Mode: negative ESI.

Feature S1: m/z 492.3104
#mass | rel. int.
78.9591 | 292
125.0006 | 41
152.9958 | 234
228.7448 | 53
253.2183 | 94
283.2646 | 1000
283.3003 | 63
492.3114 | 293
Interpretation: Ranked ion formulas (unconfirmed): C24H47NO7P- (score 0.78, explains 73%). The first would be C24H48NO7P as [M-H]-. If C24H47NO7P-: fragment formulas: 283.3003 C19H39O-, 283.2646 C18H35O2-, 253.2183 C16H29O2-, 152.9958 C3H6O5P-, 125.0006 C2H6O4P-, 78.9591 O3P-. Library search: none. Retention time: 2.2 min. Collision energy 40.

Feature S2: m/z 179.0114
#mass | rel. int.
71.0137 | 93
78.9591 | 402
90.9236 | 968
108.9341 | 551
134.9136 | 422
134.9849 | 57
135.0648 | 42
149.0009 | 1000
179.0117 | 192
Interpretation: Neutral losses: CH2O to 149.0009. No formula scored well. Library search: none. The spectrum may be mixed. Retention time: 2.2 min. Collision energy 40.

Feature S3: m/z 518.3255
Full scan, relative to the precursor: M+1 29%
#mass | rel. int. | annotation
78.9590 | 203 | O3P-
238.0854 | 64 | C8H17NO5P-
279.2332 | 1000 | C18H31O2-
293.2487 | 158 | C19H33O2-
518.3267 | 221 | C26H49NO7P- (precursor)
Interpretation: Tentatively the lipid LPC 18:2 (C26H50NO7P, [M-H]-). Confidence 0.65. Retention time: 2.2 min. Collision energy 40.

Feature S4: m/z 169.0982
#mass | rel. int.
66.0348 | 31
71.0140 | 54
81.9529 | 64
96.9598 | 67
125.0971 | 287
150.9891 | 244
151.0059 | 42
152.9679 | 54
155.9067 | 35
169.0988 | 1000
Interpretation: Best ion formula, uncertain: C8H13N2O2-. The call may need more than this one scan. Retention time: 2.2 min. Collision energy 40.

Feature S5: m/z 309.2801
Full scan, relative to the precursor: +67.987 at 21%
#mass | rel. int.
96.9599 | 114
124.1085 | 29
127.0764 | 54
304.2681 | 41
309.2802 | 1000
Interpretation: C20H37O2-; most likely C20H38O2 as [M-H]-. No structure assigned. Retention time: 2.2 min. Collision energy 40.

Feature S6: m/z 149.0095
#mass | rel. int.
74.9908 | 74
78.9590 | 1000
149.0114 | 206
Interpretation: Likely inorganic or metal-containing ion. Confidence 0.80. The spectrum may be mixed. Retention time: 2.2 min. Collision energy 40.

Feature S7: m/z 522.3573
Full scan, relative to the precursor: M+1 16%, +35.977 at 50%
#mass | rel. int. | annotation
78.9591 | 156 | O3P-
238.0848 | 88 | C8H17NO5P-
283.2645 | 1000 | C18H35O2-
522.3578 | 254 | C26H53NO7P- (precursor)
Interpretation: Tentatively the lipid LPC 18:0 (C26H54NO7P, [M-H]-). Confidence 0.56. Retention time: 2.2 min. Collision energy 40.

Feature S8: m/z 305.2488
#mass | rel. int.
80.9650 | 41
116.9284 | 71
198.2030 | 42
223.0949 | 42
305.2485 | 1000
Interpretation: Best ion formula, uncertain: C20H33O2-. Retention time: 2.2 min. Collision energy 40.

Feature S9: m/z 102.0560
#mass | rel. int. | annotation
73.0295 | 702 | C3H5O2- (CH3N lost)
92.8612 | 275 | 
102.0562 | 1000 | C4H8NO2- (precursor)
Interpretation: Tentatively 3-aminoisobutanoic acid, CC(CN)C(=O)O or a related isomer (C4H9NO2, [M-H]-). Confidence 0.65. Retention time: 2.2 min. Collision energy 40.
Structure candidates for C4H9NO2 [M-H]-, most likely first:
3-aminoisobutanoic acid, CC(CN)C(=O)O (42%)
something else (58%)

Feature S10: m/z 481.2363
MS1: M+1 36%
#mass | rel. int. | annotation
78.9590 | 508 | O3P-
96.9696 | 41 | H2O4P-
152.9959 | 1000 | C3H6O5P-
171.0066 | 42 | C3H8O6P-
481.2359 | 75 | C25H38O7P- (precursor)
Interpretation: C25H38O7P-; most likely C25H39O7P as [M-H]-. No structure assigned. Class: Glycerophospholipids. Confidence 0.95. Retention time: 2.2 min. Collision energy 40.

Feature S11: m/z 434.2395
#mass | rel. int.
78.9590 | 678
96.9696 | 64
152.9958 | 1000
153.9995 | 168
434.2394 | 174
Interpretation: Likely the lipid LPA 18:2 (C21H39O7P, [M-H]-). The selected precursor is its M+1 isotope peak. Confidence 0.90. Retention time: 2.2 min. Collision energy 40.

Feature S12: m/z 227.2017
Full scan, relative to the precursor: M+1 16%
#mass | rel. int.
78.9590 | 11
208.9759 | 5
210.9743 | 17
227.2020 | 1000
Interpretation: Best ion formula, uncertain: C14H27O2-. Retention time: 2.2 min. Collision energy 40.

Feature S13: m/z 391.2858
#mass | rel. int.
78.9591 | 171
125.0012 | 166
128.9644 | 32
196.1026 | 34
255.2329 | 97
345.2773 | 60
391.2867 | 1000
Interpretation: Best ion formula, uncertain: C24H39O4-. Retention time: 2.2 min. Collision energy 40.

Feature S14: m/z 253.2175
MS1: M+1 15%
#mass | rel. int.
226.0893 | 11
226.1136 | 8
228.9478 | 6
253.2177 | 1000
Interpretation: Best ion formula, uncertain: C16H29O2-. Retention time: 2.1 min. Collision energy 40.

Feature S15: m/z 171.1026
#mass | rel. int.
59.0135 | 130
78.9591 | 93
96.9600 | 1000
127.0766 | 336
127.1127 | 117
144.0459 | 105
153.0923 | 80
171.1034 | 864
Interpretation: Best ion formula, uncertain: C9H15O3-. May be an in-source fragment. The spectrum may be mixed. Retention time: 2.1 min. Collision energy 40.

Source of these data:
MS platform: Thermo Q Exactive HF-X Orbitrap
Run type: pooled QC
Method: negative ion data-dependent MS/MS
Sample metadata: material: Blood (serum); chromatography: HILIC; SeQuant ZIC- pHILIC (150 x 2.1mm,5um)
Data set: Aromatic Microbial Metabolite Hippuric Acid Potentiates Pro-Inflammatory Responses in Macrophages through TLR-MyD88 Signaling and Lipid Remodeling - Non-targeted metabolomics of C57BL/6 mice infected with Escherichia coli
